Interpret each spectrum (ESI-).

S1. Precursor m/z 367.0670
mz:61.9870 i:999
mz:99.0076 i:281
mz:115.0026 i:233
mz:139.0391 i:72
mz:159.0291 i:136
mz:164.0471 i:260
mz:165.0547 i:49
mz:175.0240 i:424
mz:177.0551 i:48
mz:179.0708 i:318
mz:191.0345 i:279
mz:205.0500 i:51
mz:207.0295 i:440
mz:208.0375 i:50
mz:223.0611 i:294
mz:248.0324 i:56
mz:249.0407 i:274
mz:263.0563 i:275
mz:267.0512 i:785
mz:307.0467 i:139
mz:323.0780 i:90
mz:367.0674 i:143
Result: Tentative composition C16H15O10-. The spectrum may be mixed. It comes off at 1.4 min. Collision energy 30.

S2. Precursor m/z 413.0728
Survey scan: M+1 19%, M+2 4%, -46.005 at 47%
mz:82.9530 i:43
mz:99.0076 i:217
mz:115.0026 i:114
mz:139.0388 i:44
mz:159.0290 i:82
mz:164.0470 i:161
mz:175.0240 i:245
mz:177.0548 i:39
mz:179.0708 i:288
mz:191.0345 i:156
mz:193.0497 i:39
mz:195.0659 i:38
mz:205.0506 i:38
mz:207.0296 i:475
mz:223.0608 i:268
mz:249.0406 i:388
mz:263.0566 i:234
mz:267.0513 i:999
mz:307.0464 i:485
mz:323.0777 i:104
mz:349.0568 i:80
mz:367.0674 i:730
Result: Tentative composition C17H17O12-. This ion alone may not settle the call. It comes off at 1.4 min. Collision energy 30.

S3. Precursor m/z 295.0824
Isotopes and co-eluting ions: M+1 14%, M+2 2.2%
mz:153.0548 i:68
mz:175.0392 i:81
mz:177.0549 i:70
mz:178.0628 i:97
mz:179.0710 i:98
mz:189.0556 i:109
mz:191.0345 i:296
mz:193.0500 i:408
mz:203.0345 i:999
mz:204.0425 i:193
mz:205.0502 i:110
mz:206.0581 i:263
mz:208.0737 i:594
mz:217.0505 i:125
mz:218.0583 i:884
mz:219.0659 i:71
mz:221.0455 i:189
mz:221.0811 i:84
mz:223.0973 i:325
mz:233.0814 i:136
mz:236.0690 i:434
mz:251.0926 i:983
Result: Composition C14H15O7-; not identified further. It comes off at 1.4 min. Collision energy 30.

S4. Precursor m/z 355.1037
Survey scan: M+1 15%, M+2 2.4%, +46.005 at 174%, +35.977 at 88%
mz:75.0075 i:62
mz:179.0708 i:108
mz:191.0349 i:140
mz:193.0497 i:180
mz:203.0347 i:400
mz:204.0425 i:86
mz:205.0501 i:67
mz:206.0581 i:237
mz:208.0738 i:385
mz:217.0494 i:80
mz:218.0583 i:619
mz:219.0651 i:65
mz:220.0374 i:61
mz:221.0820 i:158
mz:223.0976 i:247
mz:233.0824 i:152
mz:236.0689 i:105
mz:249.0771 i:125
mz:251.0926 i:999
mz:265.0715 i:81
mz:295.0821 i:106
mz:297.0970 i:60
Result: Tentative composition C16H19O9-. This ion alone may not settle the call. It comes off at 1.4 min. Collision energy 30.

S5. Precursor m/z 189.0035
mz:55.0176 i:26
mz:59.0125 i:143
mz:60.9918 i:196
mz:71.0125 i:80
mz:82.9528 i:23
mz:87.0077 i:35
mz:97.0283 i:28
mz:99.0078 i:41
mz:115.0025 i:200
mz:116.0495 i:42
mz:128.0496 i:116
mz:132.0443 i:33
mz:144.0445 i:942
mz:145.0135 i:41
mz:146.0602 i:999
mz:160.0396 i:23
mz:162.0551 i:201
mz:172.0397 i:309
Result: Tentative composition C6H5O7-. Some main peaks are unassigned, so the spectrum may be mixed. The spectrum may be mixed. It comes off at 1.5 min. Collision energy 30.

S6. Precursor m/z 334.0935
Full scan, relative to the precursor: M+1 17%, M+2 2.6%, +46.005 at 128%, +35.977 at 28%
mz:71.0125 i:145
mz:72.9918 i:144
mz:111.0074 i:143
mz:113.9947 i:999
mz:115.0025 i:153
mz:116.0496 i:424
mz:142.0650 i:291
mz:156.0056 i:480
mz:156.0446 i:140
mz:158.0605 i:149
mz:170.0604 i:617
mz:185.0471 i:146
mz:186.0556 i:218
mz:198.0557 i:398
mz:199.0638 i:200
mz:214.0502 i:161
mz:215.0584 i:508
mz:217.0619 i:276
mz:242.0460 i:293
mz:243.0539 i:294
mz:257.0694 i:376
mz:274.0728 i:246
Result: Tentative composition C16H16NO7-. Estimated probability 0.74. It comes off at 1.4 min. Collision energy 30.
Assigned peaks: 71.0125 C3H3O2-; 72.9918 C2HO3-; 111.0074 C5H3O3-; 113.9947 C4H2O4-•; 115.0025 C4H3O4-; 116.0496 C8H6N-; 142.0650 C10H8N- (C6H8O7 lost); 156.0056 C6H4O5-•; 156.0446 C10H6NO- (C6H10O6 lost); 158.0605 C10H8NO- (C6H8O6 lost); 170.0604 C11H8NO- (C5H8O6 lost); 185.0471 C11H7NO2-•; 186.0556 C11H8NO2- (C5H8O5 lost); 198.0557 C12H8NO2- (C4H8O5 lost); 214.0502 C12H8NO3- (C4H8O4 lost); 215.0584 C12H9NO3-•

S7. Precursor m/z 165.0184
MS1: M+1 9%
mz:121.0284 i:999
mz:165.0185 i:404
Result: C8H5O4-; most likely C8H6O4 as [M-H]-. No structure assigned. Estimated probability 0.99. It comes off at 1.3 min. Collision energy 30.
Structure candidates for C8H6O4 [M-H]-, most likely first: 10% Terephthalic acid, O=C(O)c1ccc(C(=O)O)cc1; 90% other
Assigned peaks: 121.0284 C7H5O2- (CO2 lost); 165.0185 precursor

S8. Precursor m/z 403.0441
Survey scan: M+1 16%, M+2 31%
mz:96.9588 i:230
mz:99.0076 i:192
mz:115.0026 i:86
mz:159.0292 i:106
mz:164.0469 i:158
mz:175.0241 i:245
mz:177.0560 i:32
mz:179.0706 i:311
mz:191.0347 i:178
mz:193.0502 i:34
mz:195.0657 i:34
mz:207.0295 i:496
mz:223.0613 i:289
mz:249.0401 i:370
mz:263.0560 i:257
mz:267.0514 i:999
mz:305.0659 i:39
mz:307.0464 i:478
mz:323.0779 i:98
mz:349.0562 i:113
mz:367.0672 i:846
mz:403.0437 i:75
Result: Tentative composition C16H16ClO10-. This ion alone may not settle the call. It comes off at 1.4 min. Collision energy 30.

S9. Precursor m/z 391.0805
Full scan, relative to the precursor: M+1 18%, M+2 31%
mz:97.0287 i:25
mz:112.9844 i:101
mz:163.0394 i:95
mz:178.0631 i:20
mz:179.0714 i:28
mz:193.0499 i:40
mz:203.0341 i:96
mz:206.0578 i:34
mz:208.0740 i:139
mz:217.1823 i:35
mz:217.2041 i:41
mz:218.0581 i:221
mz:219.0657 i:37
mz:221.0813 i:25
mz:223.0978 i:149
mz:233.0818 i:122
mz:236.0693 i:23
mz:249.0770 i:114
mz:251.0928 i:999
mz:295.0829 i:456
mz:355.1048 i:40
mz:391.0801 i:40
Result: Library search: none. Candidate ion formulas, none certain: C18H19N2O4S2- 0.11; C14H19N2O9S- 0.10. It comes off at 1.4 min. Collision energy 30.

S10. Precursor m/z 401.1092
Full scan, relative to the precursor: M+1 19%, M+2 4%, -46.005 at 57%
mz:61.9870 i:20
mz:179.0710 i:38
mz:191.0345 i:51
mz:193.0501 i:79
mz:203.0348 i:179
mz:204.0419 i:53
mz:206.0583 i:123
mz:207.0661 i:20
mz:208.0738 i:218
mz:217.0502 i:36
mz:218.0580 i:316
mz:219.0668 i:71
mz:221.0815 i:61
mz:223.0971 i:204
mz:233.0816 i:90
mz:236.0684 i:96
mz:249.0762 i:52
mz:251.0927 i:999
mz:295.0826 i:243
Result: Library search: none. Candidate ion formulas, none certain: C18H17N4O7- 0.11. It comes off at 1.4 min. Collision energy 30.

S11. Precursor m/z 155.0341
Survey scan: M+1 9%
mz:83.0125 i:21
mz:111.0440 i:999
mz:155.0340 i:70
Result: Tentative composition C7H7O4-. This ion alone may not settle the call. Estimated probability 0.90. It comes off at 1.5 min. Collision energy 30.
Assigned peaks: 111.0440 C6H7O2- (CO2 lost); 155.0340 precursor

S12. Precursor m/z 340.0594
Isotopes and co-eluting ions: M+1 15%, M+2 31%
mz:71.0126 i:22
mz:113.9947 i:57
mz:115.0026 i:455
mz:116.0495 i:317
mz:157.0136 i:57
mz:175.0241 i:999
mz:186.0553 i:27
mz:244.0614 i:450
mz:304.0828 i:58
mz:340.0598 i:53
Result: C15H15ClNO6-; most likely C15H15NO6 as [M+Cl]-. No structure assigned. Estimated probability 0.89. It comes off at 1.4 min. Collision energy 30.
Structure candidates for C15H15NO6 [M+Cl]-, most likely first: 13% O=C1OC2C(O)COC2(O)C1(O)Cc1c[nH]c2ccccc12; 8% O=C1OC2C(O)COC2(OCc2c[nH]c3ccccc23)C1O; 4% O=C1OC(C(O)CO)C(=O)C1(O)Cc1c[nH]c2ccccc12 (in silico); 3% O=C1OC(C(O)CO)C(O)=C1OCc1c[nH]c2ccccc12 (in silico); 72% other
Assigned peaks: 113.9947 CH5ClNO3-; 115.0026 C4H3O4-; 116.0495 C8H6N-; 157.0136 C6H5O5- (C9H10ClNO lost); 175.0241 C6H7O6- (C9H8ClN lost); 340.0598 precursor

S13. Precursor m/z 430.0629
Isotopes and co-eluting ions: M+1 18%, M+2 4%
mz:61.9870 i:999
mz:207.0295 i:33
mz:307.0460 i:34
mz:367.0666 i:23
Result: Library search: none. Candidate ion formulas, none certain: C13H20NO13S- 0.40. It comes off at 1.4 min. Collision energy 30.

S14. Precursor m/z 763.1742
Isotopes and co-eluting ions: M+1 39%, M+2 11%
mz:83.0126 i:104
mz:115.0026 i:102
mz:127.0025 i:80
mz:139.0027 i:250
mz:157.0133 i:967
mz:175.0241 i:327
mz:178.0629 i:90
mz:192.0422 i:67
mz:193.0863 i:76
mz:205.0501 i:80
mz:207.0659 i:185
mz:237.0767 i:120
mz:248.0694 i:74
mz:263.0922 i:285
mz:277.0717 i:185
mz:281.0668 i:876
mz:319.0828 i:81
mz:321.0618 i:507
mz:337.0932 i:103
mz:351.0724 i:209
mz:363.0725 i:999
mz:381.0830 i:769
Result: Tentative composition C34H35O20-. Estimated probability 0.75. It comes off at 1.3 min. Collision energy 30.
Assigned peaks: 83.0126 C4H3O2-; 115.0026 C4H3O4-; 127.0025 C5H3O4-; 157.0133 C6H5O5-; 175.0241 C6H7O6-; 193.0863 C11H13O3-; 205.0501 C11H9O4-; 207.0659 C11H11O4-; 337.0932 C9H21O13-; 351.0724 C9H19O14-; 363.0725 C10H19O14-; 381.0830 C10H21O15-

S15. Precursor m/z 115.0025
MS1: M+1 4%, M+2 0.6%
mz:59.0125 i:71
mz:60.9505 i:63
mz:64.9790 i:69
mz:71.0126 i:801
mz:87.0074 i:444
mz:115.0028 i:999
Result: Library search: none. No confident formula. Precursor loses CO to 87.0074, CO2 to 71.0126. Low-mass fragments fit 87.0074 C3H3O3-, 71.0126 C3H3O2-, 59.0125 C2H3O2-. It comes off at 1.4 min. Collision energy 30.

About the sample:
Species: Arabidopsis thaliana
Acquired on: Thermo Q Exactive HF hybrid Orbitrap
Sample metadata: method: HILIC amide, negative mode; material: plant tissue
Title: Arabidopsis Nit1 knockout metabolomics
Accession: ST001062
